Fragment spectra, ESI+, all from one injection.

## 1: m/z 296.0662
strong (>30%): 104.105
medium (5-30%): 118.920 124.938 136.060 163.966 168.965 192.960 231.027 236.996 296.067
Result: Best ion formula, uncertain: C8H20KNO6P+. This ion alone may not settle the call. Retention 0.3 min.
Peak formulas, by exact mass: 296.067 C8H20KNO6P+ (precursor) | 168.965 CH7KO5P+ | 104.105 C5H14NO+

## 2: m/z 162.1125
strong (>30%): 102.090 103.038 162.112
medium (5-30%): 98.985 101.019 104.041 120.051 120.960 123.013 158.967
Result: Composition C7H16NO3+; not identified further. A better scan would help confirm this. Retention 0.3 min.
Peak formulas, by exact mass: 162.112 C7H16NO3+ (precursor) | 103.038 C4H7O3+ (loss of C3H9N) | 102.090 C5H12NO+ (loss of C2H4O2)

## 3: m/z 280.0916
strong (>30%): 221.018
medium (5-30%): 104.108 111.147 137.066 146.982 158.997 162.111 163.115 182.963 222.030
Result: [M+Na]+ of C8H20NO6P; best candidate, uncertain: Glycero-3-phosphocholine, C[N+](C)(C)CCOP(=O)([O-])OCC(O)CO. Likely class: Glycerophospholipids. Retention 0.3 min.
Possible structures for C8H20NO6P [M+Na]+ (probability): Glycero-3-phosphocholine, C[N+](C)(C)CCOP(=O)([O-])OCC(O)CO, p=58% | beta-glycerylphosphocholine, C[N+](C)(C)CCOP(=O)([O-])OC(CO)CO, p=10% | other, p=32%
Peak formulas, by exact mass: 221.018 C5H11NaO6P+ (loss of C3H9N) | 162.111 C7H16NO3+ | 146.982 C2H5NaO4P+

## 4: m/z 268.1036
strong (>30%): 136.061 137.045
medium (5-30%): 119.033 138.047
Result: [M+H]+ of C10H13N5O4, probably Adenosine, Nc1ncnc2c1ncn2C1OC(CO)C(O)C1O. Likely class: Purine nucleosides. Retention 0.4 min.
Possible structures for C10H13N5O4 [M+H]+ (probability): Adenosine, Nc1ncnc2c1ncn2C1OC(CO)C(O)C1O, p=80% | other, p=20%
Peak formulas, by exact mass: 137.045 C5H5N4O+ | 136.061 C5H6N5+ protonated adenine | 119.033 C4H7O4+

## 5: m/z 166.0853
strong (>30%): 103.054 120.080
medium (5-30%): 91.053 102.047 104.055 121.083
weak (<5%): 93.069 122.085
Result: [M+H]+ of C9H11NO2; best candidate, uncertain: Phenylalanine, NC(Cc1ccccc1)C(=O)O. A better scan would help confirm this. Retention 0.6 min.
Possible structures for C9H11NO2 [M+H]+ (probability): Phenylalanine, NC(Cc1ccccc1)C(=O)O, p=62% | other, p=38%
Peak formulas, by exact mass: 120.080 C8H10N+ (loss of CH2O2) | 103.054 C8H7+ (loss of CH5NO2) | 93.069 C7H9+ (loss of C2H3NO2) | 91.053 C7H7+ (loss of C2H5NO2)

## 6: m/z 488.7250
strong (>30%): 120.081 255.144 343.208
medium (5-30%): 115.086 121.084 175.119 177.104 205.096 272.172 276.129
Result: Fragments with one fitting formula: 120.081 C8H10N+, 115.086 C5H11N2O+. Commonly read as 120.081 (phenylalanine immonium), though other structures fit. Retention 2.6 min.

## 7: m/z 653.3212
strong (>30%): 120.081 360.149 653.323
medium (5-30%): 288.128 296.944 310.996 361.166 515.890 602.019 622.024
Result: Fragments with one fitting formula: 120.081 C8H10N+. Commonly read as 120.081 (phenylalanine immonium), though other structures fit. Retention 2.7 min.

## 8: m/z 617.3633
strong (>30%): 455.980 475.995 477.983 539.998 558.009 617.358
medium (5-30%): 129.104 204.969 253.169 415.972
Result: Best ion formula, uncertain: C26H49N8O9+. A better scan would help confirm this. Some main peaks are unassigned, so the spectrum may be mixed. Retention 3.2 min.

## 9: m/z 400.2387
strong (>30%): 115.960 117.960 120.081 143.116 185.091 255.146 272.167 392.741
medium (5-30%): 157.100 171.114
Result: Fragments with one fitting formula: 120.081 C8H10N+. Commonly read as 120.081 (phenylalanine immonium), though other structures fit. Retention 4.0 min.

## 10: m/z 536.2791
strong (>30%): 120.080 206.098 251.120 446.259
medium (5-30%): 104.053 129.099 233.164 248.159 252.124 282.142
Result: Fragments with one fitting formula: 120.080 C8H10N+. Commonly read as 120.080 (phenylalanine immonium), though other structures fit. Retention 4.7 min.

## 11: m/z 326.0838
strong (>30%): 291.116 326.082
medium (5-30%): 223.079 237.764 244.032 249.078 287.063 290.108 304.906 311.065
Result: [M+H]+ of C18H13ClFN3; best candidate, uncertain: Midazolam, Cc1ncc2n1-c1ccc(Cl)cc1C(c1ccccc1F)=NC2. Retention 5.0 min.

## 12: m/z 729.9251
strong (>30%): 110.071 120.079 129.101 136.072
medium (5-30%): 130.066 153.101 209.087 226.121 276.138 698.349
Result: Fragments with one fitting formula: 130.066 C9H8N+. Commonly read as 130.066 (indole methylene), though other structures fit. Retention 6.7 min.

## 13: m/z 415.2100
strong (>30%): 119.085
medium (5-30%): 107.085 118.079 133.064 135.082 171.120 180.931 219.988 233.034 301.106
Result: C22H32NaO6+; most likely C22H32O6 as [M+Na]+. No structure assigned. Retention 7.7 min.

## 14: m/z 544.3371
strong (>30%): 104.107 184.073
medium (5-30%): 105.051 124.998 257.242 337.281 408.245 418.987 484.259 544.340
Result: C28H51NO7P+; most likely C28H50NO7P as [M+H]+. No structure assigned. Likely class: Glycerophospholipids. Retention 8.5 min.
Peak formulas, by exact mass: 544.340 C28H51NO7P+ (precursor) | 184.073 C5H15NO4P+ | 104.107 C5H14NO+

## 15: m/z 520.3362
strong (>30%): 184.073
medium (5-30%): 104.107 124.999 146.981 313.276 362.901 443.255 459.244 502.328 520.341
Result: Tentatively the lipid LPC 18:2 (C26H50NO7P, [M+H]+). Retention 8.5 min.
Peak formulas, by exact mass: 520.341 C26H51NO7P+ (precursor) | 502.328 C26H49NO6P+ (loss of H2O) | 443.255 C23H40O6P+ (loss of C3H11NO) | 184.073 C5H15NO4P+ | 124.999 C2H6O4P+ | 104.107 C5H14NO+

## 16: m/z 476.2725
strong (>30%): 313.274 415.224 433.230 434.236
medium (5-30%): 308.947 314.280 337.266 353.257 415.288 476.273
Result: Tentatively the lipid LPE 16:0 (C21H44NO7P, [M+Na]+). Retention 8.6 min.

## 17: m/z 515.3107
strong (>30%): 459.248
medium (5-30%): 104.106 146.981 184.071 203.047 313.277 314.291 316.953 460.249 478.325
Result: Precursor loses C4H8 to 459.248. Fragments with one fitting formula: 104.106 C5H14NO+. Commonly read as 104.106 (choline), though other structures fit. Retention 8.7 min.

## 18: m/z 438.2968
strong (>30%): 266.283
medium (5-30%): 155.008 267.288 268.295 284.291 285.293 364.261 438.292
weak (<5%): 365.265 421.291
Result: Tentatively the lipid LPE O-16:1 (C21H44NO6P, [M+H]+). A better scan would help confirm this. Retention 8.8 min.
Peak formulas, by exact mass: 438.292 C21H45NO6P+ (precursor) | 364.261 C18H39NO4P+ (loss of C3H6O2) | 266.283 C18H36N+

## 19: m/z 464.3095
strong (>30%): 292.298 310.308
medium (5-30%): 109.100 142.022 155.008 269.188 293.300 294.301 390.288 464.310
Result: Tentatively the lipid LPE O-18:2 (C23H46NO6P, [M+H]+). Retention 9.0 min.
Peak formulas, by exact mass: 464.310 C23H47NO6P+ (precursor) | 310.308 C20H40NO+ | 292.298 C20H38N+ | 269.188 C12H30O4P+ | 109.100 C8H13+

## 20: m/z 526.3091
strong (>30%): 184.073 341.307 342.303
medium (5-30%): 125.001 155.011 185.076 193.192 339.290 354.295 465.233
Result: Tentatively the lipid LPS 18:0 (C24H48NO9P, [M+H]+). A better scan would help confirm this. Retention 9.3 min.
Peak formulas, by exact mass: 339.290 C21H39O3+ | 184.073 C5H15NO4P+ | 155.011 C3H8O5P+

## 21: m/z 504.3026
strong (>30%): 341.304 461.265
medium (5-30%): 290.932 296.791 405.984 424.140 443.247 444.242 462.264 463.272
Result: Composition C23H48NNaO7P+; not identified further. A better scan would help confirm this. Some main peaks are unassigned, so the spectrum may be mixed. Retention 9.3 min.

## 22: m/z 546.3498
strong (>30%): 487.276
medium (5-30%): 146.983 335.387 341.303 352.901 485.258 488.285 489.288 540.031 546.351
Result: Tentatively the lipid LPC 18:0 (C26H54NO7P, [M+Na]+). Retention 9.4 min.
Peak formulas, by exact mass: 546.351 C26H54NNaO7P+ (precursor) | 487.276 C23H45NaO7P+ (loss of C3H9N) | 341.303 C21H41O3+

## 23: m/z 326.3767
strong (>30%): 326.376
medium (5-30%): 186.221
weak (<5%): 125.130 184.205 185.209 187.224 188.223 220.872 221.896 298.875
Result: Tentatively Didecyl-dimethylammonium, CCCCCCCCCC[N+](C)(C)CCCCCCCCCC or a related isomer (C22H48N, [M]+). Likely class: Organonitrogen compounds. Retention 10.1 min.
Possible structures for C22H48N [M]+ (probability): Didecyl-dimethylammonium, CCCCCCCCCC[N+](C)(C)CCCCCCCCCC, p=58% | other, p=42%
Peak formulas, by exact mass: 326.376 C22H48N+ (precursor) | 186.221 C12H28N+ | 184.205 C12H26N+

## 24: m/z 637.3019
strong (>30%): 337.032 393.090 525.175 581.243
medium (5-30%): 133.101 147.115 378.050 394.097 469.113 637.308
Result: Precursor loses C4H8 to 581.243. Fragments with one fitting formula: 133.101 C10H13+. Retention 11.7 min.

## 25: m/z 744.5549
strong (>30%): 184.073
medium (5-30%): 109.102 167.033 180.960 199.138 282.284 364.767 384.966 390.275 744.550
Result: Best ion formula, uncertain: C41H79NO8P+. Likely class: Glycerophospholipids. Retention 13.1 min.
Peak formulas, by exact mass: 744.550 C41H79NO8P+ (precursor) | 184.073 C5H15NO4P+ | 167.033 C8H7O4+ | 109.102 C8H13+

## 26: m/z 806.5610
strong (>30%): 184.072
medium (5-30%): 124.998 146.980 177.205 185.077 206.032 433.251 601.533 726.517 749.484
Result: Best ion formula, uncertain: C46H81NO8P+. Retention 13.1 min.
Peak formulas, by exact mass: 726.517 C44H73NO5P+ (loss of C2H8O3) | 184.072 C5H15NO4P+ | 124.998 C2H6O4P+

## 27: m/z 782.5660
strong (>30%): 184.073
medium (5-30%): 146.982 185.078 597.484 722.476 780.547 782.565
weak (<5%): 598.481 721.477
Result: Best ion formula, uncertain: C44H81NO8P+. Likely class: Glycerophospholipids. Retention 13.3 min.
Peak formulas, by exact mass: 782.565 C44H81NO8P+ (precursor) | 184.073 C5H15NO4P+

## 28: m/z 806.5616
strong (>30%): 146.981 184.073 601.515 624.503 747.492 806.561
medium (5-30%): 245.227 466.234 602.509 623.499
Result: Tentatively the lipid PC 38:6 (C46H80NO8P, [M+H]+). Retention 13.5 min.
Peak formulas, by exact mass: 806.561 C46H81NO8P+ (precursor) | 747.492 C43H72O8P+ (loss of C3H9N) | 601.515 C39H69O4+ | 466.234 C24H37NO6P+ | 245.227 C18H29+ | 184.073 C5H15NO4P+

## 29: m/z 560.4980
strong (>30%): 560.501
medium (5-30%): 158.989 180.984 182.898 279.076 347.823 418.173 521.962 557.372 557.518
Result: Composition C34H67NNaO3+; not identified further. This ion alone may not settle the call. Retention 13.7 min.

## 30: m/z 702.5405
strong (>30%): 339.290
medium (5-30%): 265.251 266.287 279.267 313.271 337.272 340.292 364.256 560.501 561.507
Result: C39H77NO7P+; most likely C39H76NO7P as [M+H]+. No structure assigned. Likely class: Glycerophospholipids. Retention 13.7 min.
Peak formulas, by exact mass: 560.501 C36H66NO3+ | 339.290 C21H39O3+ | 337.272 C21H37O3+ | 313.271 C19H37O3+ | 279.267 C19H35O+ | 265.251 C18H33O+

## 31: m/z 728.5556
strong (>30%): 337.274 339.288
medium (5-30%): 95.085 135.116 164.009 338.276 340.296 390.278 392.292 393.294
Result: C41H79NO7P+; most likely C41H78NO7P as [M+H]+. No structure assigned. Likely class: Glycerophospholipids. Retention 13.8 min.
Peak formulas, by exact mass: 339.288 C21H39O3+ | 337.274 C21H37O3+ | 135.116 C10H15+ | 95.085 C7H11+

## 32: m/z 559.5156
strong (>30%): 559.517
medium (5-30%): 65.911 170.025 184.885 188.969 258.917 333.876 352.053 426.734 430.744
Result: Best ion formula, uncertain: C34H68N2NaO2+. This ion alone may not settle the call. Retention 13.9 min.

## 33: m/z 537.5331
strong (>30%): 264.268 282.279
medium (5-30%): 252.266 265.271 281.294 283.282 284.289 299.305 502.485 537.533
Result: Best ion formula, uncertain: C34H69N2O2+. Retention 13.9 min.
Possible structures for C34H68N2O2 [M+H]+ (probability): N-[2-(hexadecanoylamino)ethyl]hexadecanamide, CCCCCCCCCCCCCCCC(=O)NCCNC(=O)CCCCCCCCCCCCCCC, p=33% | N-(2-aminoethyl)-N-hexadecanoylhexadecanamide, CCCCCCCCCCCCCCCC(=O)N(CCN)C(=O)CCCCCCCCCCCCCCC, p=4% | other, p=63%
Peak formulas, by exact mass: 537.533 C34H69N2O2+ (precursor) | 299.305 C18H39N2O+ | 282.279 C18H36NO+ | 281.294 C18H37N2+ | 264.268 C18H34N+ | 252.266 C17H34N+

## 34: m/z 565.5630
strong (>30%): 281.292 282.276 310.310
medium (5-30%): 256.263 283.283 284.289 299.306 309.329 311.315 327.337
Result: Tentatively N-[2-(hexadecanoylamino)ethyl]octadecanamide, CCCCCCCCCCCCCCCCCC(=O)NCCNC(=O)CCCCCCCCCCCCCCC or a related isomer (C36H72N2O2, [M+H]+). Retention 14.4 min.
Possible structures for C36H72N2O2 [M+H]+ (probability): N-[2-(hexadecanoylamino)ethyl]octadecanamide, CCCCCCCCCCCCCCCCCC(=O)NCCNC(=O)CCCCCCCCCCCCCCC, p=69% | other, p=31%
Peak formulas, by exact mass: 327.337 C20H43N2O+ | 310.310 C20H40NO+ | 299.306 C18H39N2O+ | 282.276 C18H36NO+ | 281.292 C18H37N2+ | 256.263 C16H34NO+

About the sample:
Source: Homo sapiens
Acquired on: maXis
Preparation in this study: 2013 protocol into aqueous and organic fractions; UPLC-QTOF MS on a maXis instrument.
Method: aqueous extract, maXis
Material: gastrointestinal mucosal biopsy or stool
Project: Human dataset
Accession: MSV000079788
